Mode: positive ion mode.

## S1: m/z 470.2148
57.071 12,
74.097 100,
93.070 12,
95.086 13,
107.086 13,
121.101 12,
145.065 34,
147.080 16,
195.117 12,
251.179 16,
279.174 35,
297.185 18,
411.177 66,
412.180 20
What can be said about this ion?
Low-mass fragments fit 145.065 C10H9O+, 107.086 C8H11+, 95.086 C7H11+, 93.070 C7H9+, 74.097 C4H12N+. tR 417 s.

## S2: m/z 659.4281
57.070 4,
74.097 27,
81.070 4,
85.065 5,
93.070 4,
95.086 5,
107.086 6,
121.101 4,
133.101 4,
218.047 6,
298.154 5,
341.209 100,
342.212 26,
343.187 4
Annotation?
Low-mass fragments fit 107.086 C8H11+, 95.086 C7H11+, 74.097 C4H12N+. tR 417 s.

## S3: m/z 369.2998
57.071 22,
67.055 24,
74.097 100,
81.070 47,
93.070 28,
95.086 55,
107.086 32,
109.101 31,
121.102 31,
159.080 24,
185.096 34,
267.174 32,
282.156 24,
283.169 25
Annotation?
Ion formula probably C22H41O4+. (p = 0.63). tR 423 s.
Assigned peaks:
  57.071 C4H9+
  67.055 C5H7+
  81.070 C6H9+
  93.070 C7H9+
  95.086 C7H11+
  107.086 C8H11+
  109.101 C8H13+
  159.080 C11H11O+

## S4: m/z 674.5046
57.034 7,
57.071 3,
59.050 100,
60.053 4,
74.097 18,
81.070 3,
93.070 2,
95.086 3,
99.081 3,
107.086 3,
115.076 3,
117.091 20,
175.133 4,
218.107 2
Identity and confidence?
Likely PPG (11), CC(O)COC(C)COC(C)COC(C)COC(C)COC(C)COC(C)COC(C)COC(C)COC(C)COC(C)CO (C33H68O12, [M+NH4]+). (p = 0.84). tR 428 s.
Ranked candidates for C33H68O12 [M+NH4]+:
  PPG (11), CC(O)COC(C)COC(C)COC(C)COC(C)COC(C)COC(C)COC(C)COC(C)COC(C)COC(C)CO: 0.84
  something else: 0.16
Assigned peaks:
  57.034 C3H5O+
  59.050 C3H7O+
  117.091 C6H13O2+

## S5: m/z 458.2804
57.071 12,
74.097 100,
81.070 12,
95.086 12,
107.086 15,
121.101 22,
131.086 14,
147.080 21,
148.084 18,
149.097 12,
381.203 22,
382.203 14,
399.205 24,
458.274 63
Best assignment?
Low-mass fragments fit 107.086 C8H11+, 95.086 C7H11+, 81.070 C6H9+, 74.097 C4H12N+. tR 429 s.

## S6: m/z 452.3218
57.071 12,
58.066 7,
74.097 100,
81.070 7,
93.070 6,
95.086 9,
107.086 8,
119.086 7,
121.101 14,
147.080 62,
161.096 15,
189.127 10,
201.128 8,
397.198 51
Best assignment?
Ion formula C22H46NO8+; adduct and structure open. A better scan would help confirm this. (p = 0.93). tR 430 s.
Assigned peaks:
  57.071 C4H9+
  81.070 C6H9+
  93.070 C7H9+
  95.086 C7H11+
  107.086 C8H11+
  119.086 C9H11+
  161.096 C11H13O+
  189.127 C13H17O+
  201.128 C14H17O+

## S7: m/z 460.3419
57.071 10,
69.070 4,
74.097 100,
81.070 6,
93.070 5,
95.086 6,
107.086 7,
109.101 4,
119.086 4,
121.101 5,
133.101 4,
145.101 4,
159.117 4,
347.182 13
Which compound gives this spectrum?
Ion formula probably C28H46NO4+. (p = 0.84). tR 431 s.
Assigned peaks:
  57.071 C4H9+
  74.097 C4H12N+
  81.070 C6H9+
  93.070 C7H9+
  95.086 C7H11+
  107.086 C8H11+
  109.101 C8H13+

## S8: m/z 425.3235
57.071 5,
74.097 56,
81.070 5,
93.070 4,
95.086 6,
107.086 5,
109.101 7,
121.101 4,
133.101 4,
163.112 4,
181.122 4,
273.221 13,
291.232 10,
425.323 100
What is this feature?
Ion formula C23H46NaO5+; adduct and structure open. This ion alone may not settle the call. tR 445 s.

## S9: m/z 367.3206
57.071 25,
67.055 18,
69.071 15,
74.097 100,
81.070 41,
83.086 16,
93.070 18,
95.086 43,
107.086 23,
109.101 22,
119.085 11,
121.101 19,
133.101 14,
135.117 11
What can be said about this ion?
Ion formula C23H43O3+; adduct and structure open. (p = 0.98). tR 445 s.
Assigned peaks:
  57.071 C4H9+
  67.055 C5H7+
  69.071 C5H9+
  81.070 C6H9+
  83.086 C6H11+
  93.070 C7H9+
  95.086 C7H11+
  107.086 C8H11+
  109.101 C8H13+
  119.085 C9H11+

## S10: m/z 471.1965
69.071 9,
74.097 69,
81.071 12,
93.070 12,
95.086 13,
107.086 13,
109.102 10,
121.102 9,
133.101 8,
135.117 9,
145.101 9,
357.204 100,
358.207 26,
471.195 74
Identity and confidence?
Low-mass fragments fit 109.102 C8H13+, 107.086 C8H11+, 95.086 C7H11+, 93.070 C7H9+. tR 446 s.

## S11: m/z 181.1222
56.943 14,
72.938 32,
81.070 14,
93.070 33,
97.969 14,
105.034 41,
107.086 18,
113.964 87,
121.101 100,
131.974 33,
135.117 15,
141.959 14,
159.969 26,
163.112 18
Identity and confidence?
Ion C11H17O2+, likely [M+H]+ of C11H16O2; structure open. Much of the strong signal is not assigned to this ion. tR 446 s.

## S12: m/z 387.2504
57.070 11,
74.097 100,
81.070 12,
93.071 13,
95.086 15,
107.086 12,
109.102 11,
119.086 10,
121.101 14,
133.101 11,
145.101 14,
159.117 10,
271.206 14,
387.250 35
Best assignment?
Ion C22H36NaO4+, likely [M+Na]+ of C22H36O4; structure open. (p = 0.95). tR 455 s.
Assigned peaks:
  57.070 C4H9+
  81.070 C6H9+
  93.071 C7H9+
  95.086 C7H11+
  107.086 C8H11+
  109.102 C8H13+
  119.086 C9H11+
  271.206 C19H27O+ (C3H9NaO3 lost)
  387.250 C22H36NaO4+ (precursor)

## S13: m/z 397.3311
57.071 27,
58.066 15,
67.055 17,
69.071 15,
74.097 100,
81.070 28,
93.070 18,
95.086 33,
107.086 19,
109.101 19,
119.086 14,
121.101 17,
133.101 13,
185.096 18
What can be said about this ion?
Ion formula probably C24H45O4+. (p = 0.65). tR 458 s.
Assigned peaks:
  57.071 C4H9+
  67.055 C5H7+
  69.071 C5H9+
  81.070 C6H9+
  93.070 C7H9+
  95.086 C7H11+
  107.086 C8H11+
  109.101 C8H13+
  119.086 C9H11+

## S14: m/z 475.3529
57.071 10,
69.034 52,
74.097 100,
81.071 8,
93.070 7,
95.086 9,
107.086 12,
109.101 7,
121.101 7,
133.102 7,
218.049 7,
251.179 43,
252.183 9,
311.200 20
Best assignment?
Low-mass fragments fit 109.101 C8H13+, 107.086 C8H11+, 95.086 C7H11+, 93.070 C7H9+. tR 460 s.

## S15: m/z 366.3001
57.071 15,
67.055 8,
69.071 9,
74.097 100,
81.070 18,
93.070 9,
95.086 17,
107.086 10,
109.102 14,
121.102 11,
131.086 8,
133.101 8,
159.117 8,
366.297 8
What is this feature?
Ion formula probably C22H40NO3+. This ion alone may not settle the call. (p = 0.78). tR 460 s.
Assigned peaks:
  57.071 C4H9+
  67.055 C5H7+
  69.071 C5H9+
  74.097 C4H12N+
  81.070 C6H9+
  93.070 C7H9+
  95.086 C7H11+
  107.086 C8H11+
  109.102 C8H13+
  366.297 C22H40NO3+ (precursor)

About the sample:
Source given for the study: environmental samples
MS platform: Q Exactive HF
Study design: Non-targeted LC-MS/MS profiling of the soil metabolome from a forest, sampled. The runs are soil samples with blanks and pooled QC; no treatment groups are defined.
Preparation in this study: Soil extracts analysed by LC-MS/MS on a Q Exactive HF in positive mode.
Material: forest soil
Method: positive mode LC-MS/MS, Q Exactive HF
Setting: forest
Project: Tuebingen Forest Soil Meta-Metabolome
Repository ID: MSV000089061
